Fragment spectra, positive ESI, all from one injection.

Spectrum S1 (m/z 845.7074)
	184.0726 ... 100
	787.6121 ... 70
	787.6658 ... 54 C45H92N2O6P+ (loss of C3H6O)
	828.6682 ... 22
	660.6014 ... 11
	837.6909 ... 11
	185.0755 ... 10
	758.5599 ... 7
	786.6050 ... 7
	778.5916 ... 7
	198.0866 ... 5
	243.0825 ... 5
	794.6094 ... 5
	750.4747 ... 5
	589.4265 ... 4 C32H62O7P+
	828.7112 ... 4
	219.1762 ... 4
	837.0593 ... 3
	828.6019 ... 3
	683.6703 ... 3
	838.6939 ... 3
	124.9985 ... 3
What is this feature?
C48H98N2O7P+; most likely C48H94NO7P as [M+NH4]+. No structure assigned. Confidence 0.80. RT = 507 s

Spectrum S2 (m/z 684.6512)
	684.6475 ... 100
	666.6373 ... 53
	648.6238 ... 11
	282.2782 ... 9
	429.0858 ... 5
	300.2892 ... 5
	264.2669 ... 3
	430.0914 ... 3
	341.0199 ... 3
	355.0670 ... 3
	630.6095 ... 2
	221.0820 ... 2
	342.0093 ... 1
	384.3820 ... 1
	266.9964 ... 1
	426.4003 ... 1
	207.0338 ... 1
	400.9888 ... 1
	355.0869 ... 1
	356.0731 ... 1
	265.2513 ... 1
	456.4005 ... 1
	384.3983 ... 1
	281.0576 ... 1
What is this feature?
Ranked ion formulas (unconfirmed): C42H86NO5+ (score 0.94, explains 49%). The first would be C42H85NO5 as [M+H]+. Under C42H86NO5+: peaks explained: 666.6373 C42H84NO4+, 630.6095 C38H80NO5+, 300.2892 C18H38NO2+, 282.2782 C18H36NO+. RT = 480 s

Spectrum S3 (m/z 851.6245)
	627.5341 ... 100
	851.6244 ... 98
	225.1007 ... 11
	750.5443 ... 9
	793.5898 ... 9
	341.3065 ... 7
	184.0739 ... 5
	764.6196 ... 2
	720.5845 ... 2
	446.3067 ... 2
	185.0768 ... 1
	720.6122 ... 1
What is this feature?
Tentative composition C48H88N2O8P+. Another ion of the same compound would help confirm this. RT = 423 s

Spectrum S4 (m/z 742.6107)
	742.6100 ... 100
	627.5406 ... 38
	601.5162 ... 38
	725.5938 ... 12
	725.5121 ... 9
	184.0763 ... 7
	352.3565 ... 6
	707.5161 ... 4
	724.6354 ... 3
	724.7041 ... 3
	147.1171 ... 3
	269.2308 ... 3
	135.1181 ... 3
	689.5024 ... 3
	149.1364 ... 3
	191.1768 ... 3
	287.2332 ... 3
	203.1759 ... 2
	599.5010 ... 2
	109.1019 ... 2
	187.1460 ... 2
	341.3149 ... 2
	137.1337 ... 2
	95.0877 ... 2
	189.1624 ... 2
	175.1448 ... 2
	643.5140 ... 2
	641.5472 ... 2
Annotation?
Fragments with one fitting formula: 147.1171 C11H15+, 137.1337 C10H17+, 135.1181 C10H15+, 109.1019 C8H13+. RT = 550 s

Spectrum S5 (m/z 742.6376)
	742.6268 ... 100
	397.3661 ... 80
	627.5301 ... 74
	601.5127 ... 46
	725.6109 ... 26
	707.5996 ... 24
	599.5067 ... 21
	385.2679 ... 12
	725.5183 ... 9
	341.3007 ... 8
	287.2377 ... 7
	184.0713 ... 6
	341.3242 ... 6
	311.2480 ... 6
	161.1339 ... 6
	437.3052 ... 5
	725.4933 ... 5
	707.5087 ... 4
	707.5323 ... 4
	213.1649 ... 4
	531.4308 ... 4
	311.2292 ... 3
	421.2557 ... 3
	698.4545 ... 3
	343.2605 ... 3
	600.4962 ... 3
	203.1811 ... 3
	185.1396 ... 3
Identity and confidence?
Neutral losses: NH3 to 725.6109. Fragments with one fitting formula: 161.1339 C12H17+. RT = 534 s

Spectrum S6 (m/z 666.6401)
	666.6364 ... 100 precursor
	648.6282 ... 48 C42H82NO3+ (loss of H2O)
	631.5598 ... 25
	551.5057 ... 19 C35H67O4+
	311.2964 ... 12 C20H39O2+
	630.6263 ... 9
	313.2651 ... 6
	649.6503 ... 5
	264.2741 ... 5
	618.6290 ... 5
	365.2977 ... 4
	341.3099 ... 3
	630.6603 ... 3
	264.2578 ... 2
	412.4184 ... 2 C26H54NO2+
	236.2358 ... 2
	280.2592 ... 2
	252.2675 ... 2
	184.0832 ... 2
	393.3353 ... 2
	369.3185 ... 2
	369.3401 ... 2
	367.3141 ... 2
	337.2690 ... 1
	316.2762 ... 1
	649.5654 ... 1
	618.6125 ... 1
	262.2497 ... 1
Best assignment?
Probably Cer 42:1;O3, C42H83NO4, as [M+H]+. Confidence 0.74. RT = 522 s

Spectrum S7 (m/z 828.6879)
	666.6382 ... 100 C42H84NO4+
	648.6278 ... 50 C42H82NO3+
	810.6683 ... 14
	184.0744 ... 11
	630.6175 ... 8 C42H80NO2+
	769.4823 ... 7
	768.5262 ... 7
	645.4880 ... 6
	769.5876 ... 6
	793.6696 ... 4
	770.6071 ... 3
	300.2932 ... 3
	282.2774 ... 2
	264.2663 ... 2
	318.2982 ... 2
	811.6838 ... 2
	185.0782 ... 2
	612.6182 ... 2
	198.0893 ... 1
	793.6062 ... 1
	197.0785 ... 1
	810.5847 ... 1
	826.0549 ... 1
	186.0780 ... 1
	646.6147 ... 1
What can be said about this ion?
A weak lead: HexCer 42:1;O3, C48H93NO9, [M+H]+. Confidence 0.53. RT = 460 s

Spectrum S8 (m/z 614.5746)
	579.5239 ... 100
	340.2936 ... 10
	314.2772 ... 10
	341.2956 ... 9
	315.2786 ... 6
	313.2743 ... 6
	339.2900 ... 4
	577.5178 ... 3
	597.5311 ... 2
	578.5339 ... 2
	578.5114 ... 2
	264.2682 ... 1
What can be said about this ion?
Ranked ion formulas (unconfirmed): C37H76NO5+ (score 0.28, explains 62%). RT = 480 s

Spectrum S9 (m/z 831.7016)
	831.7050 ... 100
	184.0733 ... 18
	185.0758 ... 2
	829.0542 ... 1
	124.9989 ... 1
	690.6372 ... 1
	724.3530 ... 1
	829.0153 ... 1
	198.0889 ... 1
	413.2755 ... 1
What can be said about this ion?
A weak lead: PC O-40:1, C48H96NO7P, [M+H]+. The selected precursor is its M+1 isotope peak. Confidence 0.52. RT = 553 s

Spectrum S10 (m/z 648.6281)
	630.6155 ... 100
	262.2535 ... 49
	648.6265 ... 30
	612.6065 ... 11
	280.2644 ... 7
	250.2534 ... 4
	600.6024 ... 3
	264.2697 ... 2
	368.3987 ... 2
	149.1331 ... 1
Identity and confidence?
Ion formula C42H82NO3+; adduct and structure open. RT = 458 s

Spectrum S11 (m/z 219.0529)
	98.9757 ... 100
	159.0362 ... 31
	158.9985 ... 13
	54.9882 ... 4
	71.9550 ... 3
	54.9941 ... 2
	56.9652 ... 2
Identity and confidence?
Likely metal adduct ion. Confidence 0.60. RT = 544 s

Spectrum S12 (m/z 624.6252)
	624.6296 ... 100 precursor
	606.6197 ... 75 C40H80NO2+ (loss of H2O)
	589.5555 ... 18
	284.2962 ... 7 C18H38NO+
	340.3582 ... 5 C22H46NO+
	607.5614 ... 5
	266.2868 ... 4 C18H36N+
	337.2712 ... 3
	365.3074 ... 3
	588.6002 ... 3
	268.3070 ... 2
	588.6306 ... 2
	302.3066 ... 1
	604.6895 ... 1
	291.2788 ... 1
	607.5938 ... 1
	263.2324 ... 1
Annotation?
A weak lead: Cer 40:0;O2, C40H81NO3, [M+H]+. Confidence 0.62. RT = 518 s

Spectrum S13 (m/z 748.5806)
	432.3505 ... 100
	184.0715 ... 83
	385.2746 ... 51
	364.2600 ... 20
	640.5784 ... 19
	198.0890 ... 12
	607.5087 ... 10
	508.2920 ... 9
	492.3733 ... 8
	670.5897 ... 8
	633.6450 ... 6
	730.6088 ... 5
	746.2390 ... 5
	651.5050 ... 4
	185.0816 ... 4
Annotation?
Tentative composition C41H83NO8P+. RT = 534 s

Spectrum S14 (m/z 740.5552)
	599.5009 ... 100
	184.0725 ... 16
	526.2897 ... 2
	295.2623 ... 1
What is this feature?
Probably PC O-34:4, C42H78NO7P, as [M+H]+. Confidence 0.78. RT = 363 s

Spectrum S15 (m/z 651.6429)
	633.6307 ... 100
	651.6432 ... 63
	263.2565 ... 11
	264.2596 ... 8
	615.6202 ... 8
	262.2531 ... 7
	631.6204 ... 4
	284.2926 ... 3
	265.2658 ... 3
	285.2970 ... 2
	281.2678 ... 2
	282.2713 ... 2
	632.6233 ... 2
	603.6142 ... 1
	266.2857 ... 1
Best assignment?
Ranked ion formulas (unconfirmed): C46H83O+ (score 0.76, explains 39%); C41H83N2O3+ (score 0.23, explains 57%). The first would be C46H82O as [M+H]+. RT = 516 s

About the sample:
Sample origin: Mus musculus
Material: kidney
Enos background: +/+
Health: control
Genotype: db/m
Dataset: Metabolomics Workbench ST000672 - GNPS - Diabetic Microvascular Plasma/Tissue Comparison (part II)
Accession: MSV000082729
